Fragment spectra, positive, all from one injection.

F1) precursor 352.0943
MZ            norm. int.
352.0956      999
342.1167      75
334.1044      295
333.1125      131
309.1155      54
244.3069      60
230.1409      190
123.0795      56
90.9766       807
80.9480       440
Tentative composition C18H19KNO4+. Another ion of the same compound would help confirm this. Some main peaks are unassigned, so the spectrum may be mixed. RT 4.7 min.

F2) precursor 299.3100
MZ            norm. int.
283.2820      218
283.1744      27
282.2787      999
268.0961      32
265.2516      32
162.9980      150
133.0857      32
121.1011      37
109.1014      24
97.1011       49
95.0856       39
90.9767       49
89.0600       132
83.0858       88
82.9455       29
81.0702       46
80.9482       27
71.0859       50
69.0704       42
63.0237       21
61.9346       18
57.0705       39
By mass alone: 89.0600 C4H9O2+, 83.0858 C6H11+, 71.0859 C5H11+. No formula scored well. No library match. RT 5.2 min.

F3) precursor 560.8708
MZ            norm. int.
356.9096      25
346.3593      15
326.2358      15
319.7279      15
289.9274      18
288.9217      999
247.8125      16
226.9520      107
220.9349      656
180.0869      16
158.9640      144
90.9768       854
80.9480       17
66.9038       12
Likely inorganic or metal-containing ion. RT 0.3 min.

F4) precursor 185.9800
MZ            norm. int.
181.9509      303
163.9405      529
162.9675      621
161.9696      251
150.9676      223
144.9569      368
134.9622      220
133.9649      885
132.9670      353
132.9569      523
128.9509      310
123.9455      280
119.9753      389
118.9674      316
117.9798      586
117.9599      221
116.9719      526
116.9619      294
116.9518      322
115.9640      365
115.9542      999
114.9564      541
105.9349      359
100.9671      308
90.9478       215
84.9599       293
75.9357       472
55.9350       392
Likely inorganic or metal-containing ion. RT 0.2 min.

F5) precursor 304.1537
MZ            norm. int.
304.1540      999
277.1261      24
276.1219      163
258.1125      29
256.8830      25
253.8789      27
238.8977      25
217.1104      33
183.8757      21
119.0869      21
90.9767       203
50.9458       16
Precursor loses C2H4 to 276.1219, C2H6O to 258.1125. No formula scored well. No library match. RT 2.3 min.

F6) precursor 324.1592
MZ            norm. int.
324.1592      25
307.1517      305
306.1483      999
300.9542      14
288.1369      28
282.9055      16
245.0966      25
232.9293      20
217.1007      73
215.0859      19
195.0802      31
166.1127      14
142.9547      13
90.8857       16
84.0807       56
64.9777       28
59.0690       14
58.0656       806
Ion C20H22NO3+, likely [M+H]+ of C20H21NO3; structure open. RT 2.8 min.
Fragment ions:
m/z 58.0656 C3H8N+
m/z 84.0807 C5H10N+
m/z 217.1007 C17H13+
m/z 306.1483 C20H20NO2+ (H2O lost)
m/z 324.1592 C20H22NO3+ precursor

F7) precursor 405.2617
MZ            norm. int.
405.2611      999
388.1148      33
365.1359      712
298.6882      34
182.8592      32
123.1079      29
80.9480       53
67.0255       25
Tentative composition C22H38NaO5+. RT 5.3 min.

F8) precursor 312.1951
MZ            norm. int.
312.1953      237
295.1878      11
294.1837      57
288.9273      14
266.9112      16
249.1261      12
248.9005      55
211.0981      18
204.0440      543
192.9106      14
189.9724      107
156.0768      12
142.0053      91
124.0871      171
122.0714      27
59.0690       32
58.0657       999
Ion C20H26NO2+, likely [M+H]+ of C20H25NO2; structure open. RT 2.9 min.
Fragment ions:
m/z 58.0657 C3H8N+
m/z 294.1837 C20H24NO+ (H2O lost)
m/z 312.1953 C20H26NO2+ precursor

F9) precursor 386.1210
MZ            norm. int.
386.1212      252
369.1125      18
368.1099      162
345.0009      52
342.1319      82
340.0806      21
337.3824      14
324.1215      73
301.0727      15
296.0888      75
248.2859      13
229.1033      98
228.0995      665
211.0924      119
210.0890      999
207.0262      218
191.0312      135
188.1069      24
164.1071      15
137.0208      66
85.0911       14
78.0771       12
Ion C18H21NNaO7+, likely [M+Na]+ of C18H21NO7; structure open. RT 2.1 min.
Fragment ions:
m/z 137.0208 C5H6NaO3+
m/z 191.0312 C8H8NaO4+
m/z 207.0262 C8H8NaO5+
m/z 210.0890 C12H13NNaO+
m/z 228.0995 C12H15NNaO2+
m/z 296.0888 C15H15NNaO4+ (C3H6O3 lost)
m/z 324.1215 C17H19NNaO4+ (CH2O3 lost)
m/z 342.1319 C17H21NNaO5+ (CO2 lost)
m/z 368.1099 C18H19NNaO6+ (H2O lost)
m/z 386.1212 C18H21NNaO7+ precursor

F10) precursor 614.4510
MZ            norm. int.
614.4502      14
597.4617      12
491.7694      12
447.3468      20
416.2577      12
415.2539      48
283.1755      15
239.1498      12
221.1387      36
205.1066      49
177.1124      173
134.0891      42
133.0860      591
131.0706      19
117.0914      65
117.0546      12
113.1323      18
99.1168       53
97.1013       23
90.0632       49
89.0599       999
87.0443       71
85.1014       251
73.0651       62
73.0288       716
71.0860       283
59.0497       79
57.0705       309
Tentative composition C36H62NaO6+. The selected precursor is its M+1 isotope peak. RT 5.5 min.

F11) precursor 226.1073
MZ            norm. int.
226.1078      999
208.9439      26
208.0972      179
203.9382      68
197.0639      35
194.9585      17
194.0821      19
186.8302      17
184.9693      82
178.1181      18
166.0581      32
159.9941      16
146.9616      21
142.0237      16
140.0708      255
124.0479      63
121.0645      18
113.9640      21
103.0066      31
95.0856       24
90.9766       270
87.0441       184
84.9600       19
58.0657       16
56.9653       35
Tentative composition C11H16NO4+. Another ion of the same compound would help confirm this. RT 0.3 min.
Fragment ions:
m/z 58.0657 C3H8N+
m/z 87.0441 C4H7O2+
m/z 95.0856 C7H11+
m/z 121.0645 C8H9O+
m/z 140.0708 C7H10NO2+ (C4H6O2 lost)
m/z 194.0821 C10H12NO3+ (CH4O lost)
m/z 208.0972 C11H14NO3+ (H2O lost)
m/z 226.1078 C11H16NO4+ precursor

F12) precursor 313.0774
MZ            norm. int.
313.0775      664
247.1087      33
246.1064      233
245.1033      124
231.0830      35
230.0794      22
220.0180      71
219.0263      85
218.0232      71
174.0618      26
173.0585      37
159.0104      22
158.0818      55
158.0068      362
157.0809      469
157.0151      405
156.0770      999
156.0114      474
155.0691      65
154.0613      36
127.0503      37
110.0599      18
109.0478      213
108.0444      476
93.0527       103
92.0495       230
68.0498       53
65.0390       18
By mass alone: 92.0495 C6H6N+, 68.0498 C4H6N+. No formula scored well. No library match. RT 3.1 min.

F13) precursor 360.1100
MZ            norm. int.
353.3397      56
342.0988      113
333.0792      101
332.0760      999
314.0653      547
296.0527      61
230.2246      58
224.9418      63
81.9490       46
Ion C18H18NO7+, likely [M+H]+ of C18H17NO7; structure open. RT 3.0 min.
Fragment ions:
m/z 314.0653 C16H12NO6+ (C2H6O lost)
m/z 332.0760 C16H14NO7+ (C2H4 lost)
m/z 342.0988 C18H16NO6+ (H2O lost)

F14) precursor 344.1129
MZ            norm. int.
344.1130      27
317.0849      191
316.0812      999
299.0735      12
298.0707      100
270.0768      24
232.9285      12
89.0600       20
Ion C18H18NO6+, likely [M+H]+ of C18H17NO6; structure open. RT 3.2 min.
Fragment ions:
m/z 298.0707 C16H12NO5+ (C2H6O lost)
m/z 316.0812 C16H14NO6+ (C2H4 lost)
m/z 344.1130 C18H18NO6+ precursor

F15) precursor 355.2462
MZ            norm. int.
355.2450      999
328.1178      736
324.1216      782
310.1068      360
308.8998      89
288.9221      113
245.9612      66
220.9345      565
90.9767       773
Composition C18H36NaO5+; not identified further. Another ion of the same compound would help confirm this. Some main peaks are unassigned, so the spectrum may be mixed. RT 4.4 min.

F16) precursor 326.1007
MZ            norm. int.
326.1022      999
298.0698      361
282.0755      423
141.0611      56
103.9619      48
Tentative composition C18H16NO5+. This scan alone may not settle the call. RT 2.2 min.
Fragment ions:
m/z 282.0755 C16H12NO4+ (C2H4O lost)
m/z 298.0698 C16H12NO5+ (C2H4 lost)
m/z 326.1022 C18H16NO5+ precursor

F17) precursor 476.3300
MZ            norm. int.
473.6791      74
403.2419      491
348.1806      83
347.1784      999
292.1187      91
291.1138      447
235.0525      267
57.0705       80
[M+NH4]+ of C28H43O3P; best candidate, uncertain: bis(2,4-ditert-butylphenyl) hydrogen phosphite, CC(C)(C)c1ccc(OP(O)Oc2ccc(C(C)(C)C)cc2C(C)(C)C)c(C(C)(C)C)c1. Likely class: Benzene and substituted derivatives. RT 6.0 min.
Chance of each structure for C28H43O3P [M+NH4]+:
bis(2,4-ditert-butylphenyl) hydrogen phosphite, CC(C)(C)c1ccc(OP(O)Oc2ccc(C(C)(C)C)cc2C(C)(C)C)c(C(C)(C)C)c1: 0.58
not listed: 0.42
Fragment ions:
m/z 57.0705 C4H9+
m/z 235.0525 C12H12O3P+
m/z 291.1138 C16H20O3P+
m/z 347.1784 C20H28O3P+
m/z 403.2419 C24H36O3P+ (C4H11N lost)

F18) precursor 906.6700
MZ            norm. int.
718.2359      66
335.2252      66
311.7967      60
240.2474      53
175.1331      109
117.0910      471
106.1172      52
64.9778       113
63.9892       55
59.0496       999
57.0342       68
[M+NH4]+ of C45H92O16, probably CC(O)COC(C)COC(C)COC(C)COC(C)COC(C)COC(C)COC(C)COC(C)COC(C)COC(C)COC(C)COC(C)COC(C)COC(C)CO. Likely class: Organooxygen compounds. RT 5.4 min.
Chance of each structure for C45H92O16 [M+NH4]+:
CC(O)COC(C)COC(C)COC(C)COC(C)COC(C)COC(C)COC(C)COC(C)COC(C)COC(C)COC(C)COC(C)COC(C)COC(C)CO: 0.76
not listed: 0.24
Fragment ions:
m/z 57.0342 C3H5O+
m/z 59.0496 C3H7O+
m/z 117.0910 C6H13O2+
m/z 175.1331 C9H19O3+

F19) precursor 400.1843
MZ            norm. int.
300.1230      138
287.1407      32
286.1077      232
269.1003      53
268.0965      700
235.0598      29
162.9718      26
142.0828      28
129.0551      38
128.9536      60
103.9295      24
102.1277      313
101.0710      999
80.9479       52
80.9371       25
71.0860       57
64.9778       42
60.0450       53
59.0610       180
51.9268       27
By mass alone: 102.1277 C6H16N+, 101.0710 C4H9N2O+, 71.0860 C5H11+, 60.0450 C2H6NO+, 59.0610 C2H7N2+. No formula scored well. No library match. RT 4.3 min.

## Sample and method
Instrument: Q Exactive
Preparation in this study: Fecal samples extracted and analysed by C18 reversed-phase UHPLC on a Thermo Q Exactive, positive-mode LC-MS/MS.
Material: standard mix
Run type: standard
Project: ONR MouseStudy
Tags: Sleep Disruption
